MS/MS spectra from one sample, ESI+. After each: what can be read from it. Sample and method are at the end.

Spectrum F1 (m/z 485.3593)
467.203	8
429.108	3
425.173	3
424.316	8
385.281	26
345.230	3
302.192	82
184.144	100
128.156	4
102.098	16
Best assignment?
Tentative composition C26H49N2O6+. A better scan would help confirm this. Retention 3.4 min.

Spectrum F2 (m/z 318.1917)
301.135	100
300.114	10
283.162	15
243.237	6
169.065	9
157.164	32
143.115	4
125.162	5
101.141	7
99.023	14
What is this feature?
Composition C15H28NO6+; not identified further. A better scan would help confirm this. Some main peaks are unassigned, so the spectrum may be mixed. Retention 1.6 min.

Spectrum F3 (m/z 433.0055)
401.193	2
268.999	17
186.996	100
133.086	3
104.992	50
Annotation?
Reads as salt cluster ion (C10H15O10Na6+). Confidence 0.87. Retention 2.6 min.

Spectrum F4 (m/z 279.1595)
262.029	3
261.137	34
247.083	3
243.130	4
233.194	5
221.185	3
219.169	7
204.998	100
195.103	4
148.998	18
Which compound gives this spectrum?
Composition C16H23O4+; not identified further. A better scan would help confirm this. Some main peaks are unassigned, so the spectrum may be mixed. Retention 3.8 min.

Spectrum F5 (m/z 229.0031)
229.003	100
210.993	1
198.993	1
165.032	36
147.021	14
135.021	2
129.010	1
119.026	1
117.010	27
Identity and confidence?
Tentative composition C5H11O6P2+. Confidence 0.58. Retention 2.4 min.
Possible structures for C5H10O6P2 [M+H]+ (probability): OP1OCC2(CO1)COP(O)OC2 (36%); OP(O)OCC12COP(OC1)OC2 (9%); O=P(O)(O)CC12COP(OC1)OC2 (3%); something else (52%)
Peaks: 229.003: C5H11O6P2+ (precursor); 147.021: C5H8O3P+ (loss of H3O3P); 135.021: C4H8O3P+ (loss of CH3O3P)

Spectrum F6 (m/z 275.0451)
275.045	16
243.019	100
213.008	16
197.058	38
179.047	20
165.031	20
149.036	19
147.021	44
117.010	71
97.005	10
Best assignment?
Reads as calcium adduct ion (CaC10H14NO4Na+). Confidence 0.61. Retention 2.3 min.

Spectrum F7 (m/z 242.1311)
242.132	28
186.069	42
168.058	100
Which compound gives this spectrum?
Likely threo-Dihydrobupropion, CC(NC(C)(C)C)C(O)c1cccc(Cl)c1 (C13H20ClNO, [M+H]+). Confidence 0.78. Retention 3.4 min.
Possible structures for C13H20ClNO [M+H]+ (probability): threo-Dihydrobupropion, CC(NC(C)(C)C)C(O)c1cccc(Cl)c1 (78%); something else (22%)
Peaks: 242.132: C13H21ClNO+ (precursor); 186.069: C9H13ClNO+ (loss of C4H8); 168.058: C9H11ClN+ (loss of C4H10O)

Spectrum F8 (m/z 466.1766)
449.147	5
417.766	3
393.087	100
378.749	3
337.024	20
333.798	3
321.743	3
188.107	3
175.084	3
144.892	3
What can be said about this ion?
Tentative formulas, best first: C28H24N3O4+ 0.84. The first would be C28H23N3O4 as [M+H]+. Retention 3.0 min.

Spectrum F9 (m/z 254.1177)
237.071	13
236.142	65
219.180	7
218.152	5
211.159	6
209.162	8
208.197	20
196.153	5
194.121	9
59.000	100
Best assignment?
Tentative composition C16H16NO2+. Confidence 0.68. Retention 2.3 min.

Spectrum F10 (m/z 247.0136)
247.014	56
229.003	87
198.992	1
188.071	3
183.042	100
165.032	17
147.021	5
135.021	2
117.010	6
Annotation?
Likely formula C5H12O7P2 ([M+H]+, ion C5H13O7P2+). Confidence 0.88. Retention 2.2 min.
Peaks: 247.014: C5H13O7P2+ (precursor); 229.003: C5H11O6P2+ (loss of H2O); 165.032: C5H10O4P+ (loss of H3O3P); 147.021: C5H8O3P+ (loss of H5O4P)

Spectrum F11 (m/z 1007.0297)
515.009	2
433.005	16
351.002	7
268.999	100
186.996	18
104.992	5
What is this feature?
Reads as salt cluster ion (C24H36O24Na13+). Confidence 0.54. Retention 2.7 min.

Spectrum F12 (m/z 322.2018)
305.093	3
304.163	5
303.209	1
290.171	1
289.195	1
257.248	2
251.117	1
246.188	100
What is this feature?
Tentative composition C18H28NO4+. Some main peaks are unassigned, so the spectrum may be mixed. Retention 3.3 min.

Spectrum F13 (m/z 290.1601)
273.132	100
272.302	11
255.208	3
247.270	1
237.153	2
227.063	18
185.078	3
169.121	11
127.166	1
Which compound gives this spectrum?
Composition C13H24NO6+; not identified further. A better scan would help confirm this. Retention 2.0 min.

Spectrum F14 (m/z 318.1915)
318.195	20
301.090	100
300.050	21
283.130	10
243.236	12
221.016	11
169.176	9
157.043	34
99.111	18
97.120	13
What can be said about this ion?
Composition C15H28NO6+; not identified further. A better scan would help confirm this. Some main peaks are unassigned, so the spectrum may be mixed. Retention 2.2 min.

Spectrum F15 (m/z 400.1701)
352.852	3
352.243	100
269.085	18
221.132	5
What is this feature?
Tentative composition C21H26N3O3S+. Retention 2.9 min.

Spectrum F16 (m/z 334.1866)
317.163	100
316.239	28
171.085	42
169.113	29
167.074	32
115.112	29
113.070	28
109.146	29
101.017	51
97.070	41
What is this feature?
Low-mass fragments fit 115.112 C7H15O+. Retention 1.9 min.

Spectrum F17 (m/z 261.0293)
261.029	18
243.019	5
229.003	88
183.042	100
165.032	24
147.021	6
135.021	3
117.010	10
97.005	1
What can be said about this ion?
Reads as metal adduct ion. Confidence 0.72. Retention 2.3 min.

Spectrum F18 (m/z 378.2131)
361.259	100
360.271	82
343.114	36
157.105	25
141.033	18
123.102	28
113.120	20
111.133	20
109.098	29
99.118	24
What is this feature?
Tentative composition C17H32NO8+. A better scan would help confirm this. Some main peaks are unassigned, so the spectrum may be mixed. Retention 1.8 min.

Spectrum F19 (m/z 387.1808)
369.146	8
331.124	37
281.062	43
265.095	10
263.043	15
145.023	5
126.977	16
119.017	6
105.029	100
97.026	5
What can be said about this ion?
Tentative composition C22H27O6+. A better scan would help confirm this. Some main peaks are unassigned, so the spectrum may be mixed. Retention 3.6 min.

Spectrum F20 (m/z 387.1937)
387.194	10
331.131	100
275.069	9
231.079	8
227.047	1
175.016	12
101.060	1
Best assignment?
Neutral losses: C4H8 to 331.131. Tentative formulas, best first: C19H32O6P+ 0.60; C24H28NaO3+ 0.09. If C19H32O6P+: fragments: 331.131 C15H24O6P+, 275.069 C11H16O6P+, 231.079 C10H16O4P+, 175.016 C6H8O4P+. Retention 3.8 min.

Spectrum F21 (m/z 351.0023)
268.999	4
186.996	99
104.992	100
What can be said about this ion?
Reads as salt cluster ion (C8H12O8Na5+). Confidence 0.97. Retention 2.6 min.

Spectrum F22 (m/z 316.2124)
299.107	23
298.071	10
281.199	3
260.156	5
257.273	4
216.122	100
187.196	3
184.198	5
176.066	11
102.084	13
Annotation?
Composition C16H30NO5+; not identified further. A better scan would help confirm this. Retention 3.2 min.

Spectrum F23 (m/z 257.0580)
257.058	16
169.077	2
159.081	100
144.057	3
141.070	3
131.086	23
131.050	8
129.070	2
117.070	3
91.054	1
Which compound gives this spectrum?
Neutral losses: H3PO4 to 159.081. Tentative formulas, best first: C11H14O5P+ 0.52; C12H14ClO4+ 0.38; C13H14KO3+ 0.10. The first would be C11H13O5P as [M+H]+. If C11H14O5P+: assigned ions: 159.081 C11H11O+, 131.086 C10H11+, 131.050 C9H7O+. Retention 3.0 min.

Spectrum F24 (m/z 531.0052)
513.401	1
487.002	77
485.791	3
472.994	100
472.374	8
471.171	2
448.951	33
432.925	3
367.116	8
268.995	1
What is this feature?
Reads as inorganic or metal-containing ion. A better scan would help confirm this. Confidence 0.78. Retention 2.8 min.

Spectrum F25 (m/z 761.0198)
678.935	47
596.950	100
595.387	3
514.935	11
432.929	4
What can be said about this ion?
Reads as salt cluster ion (C18H27O18Na10+). A better scan would help confirm this. Confidence 0.84. Retention 2.7 min.

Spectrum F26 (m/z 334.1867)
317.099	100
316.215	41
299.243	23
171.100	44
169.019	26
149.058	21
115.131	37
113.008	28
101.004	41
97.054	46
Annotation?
Tentative composition C15H28NO7+. A better scan would help confirm this. Some main peaks are unassigned, so the spectrum may be mixed. Retention 1.5 min.

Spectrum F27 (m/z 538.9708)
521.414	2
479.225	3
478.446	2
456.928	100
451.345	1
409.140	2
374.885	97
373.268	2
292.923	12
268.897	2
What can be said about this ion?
Reads as inorganic or metal-containing ion. A better scan would help confirm this. Confidence 0.78. Retention 2.8 min.

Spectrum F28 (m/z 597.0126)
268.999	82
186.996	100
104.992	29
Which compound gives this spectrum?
Reads as salt cluster ion (C14H21O14Na8+). Confidence 0.94. Retention 2.6 min.

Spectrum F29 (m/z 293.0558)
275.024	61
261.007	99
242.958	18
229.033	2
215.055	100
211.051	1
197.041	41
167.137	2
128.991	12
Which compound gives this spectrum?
Tentative composition C7H19O8P2+. Another ion of the same compound would help confirm this. Some main peaks are unassigned, so the spectrum may be mixed. Retention 2.6 min.

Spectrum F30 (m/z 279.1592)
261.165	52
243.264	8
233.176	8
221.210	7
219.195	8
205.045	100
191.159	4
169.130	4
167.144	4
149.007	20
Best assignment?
Composition C16H23O4+; not identified further. A better scan would help confirm this. Some main peaks are unassigned, so the spectrum may be mixed. Retention 1.8 min.

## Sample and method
Acquired on: LTQ Velos ETD
Preparation in this study: Modified Folch (MPLEx) extraction of 200 µL CSF; lipids reconstituted in methanol, CSH C18 UPLC, Velos-ETD Orbitrap, positive mode, HCD and CID fragmentation.
Run type: pooled QC
Method: lipidomics LC-MS/MS positive mode
Project: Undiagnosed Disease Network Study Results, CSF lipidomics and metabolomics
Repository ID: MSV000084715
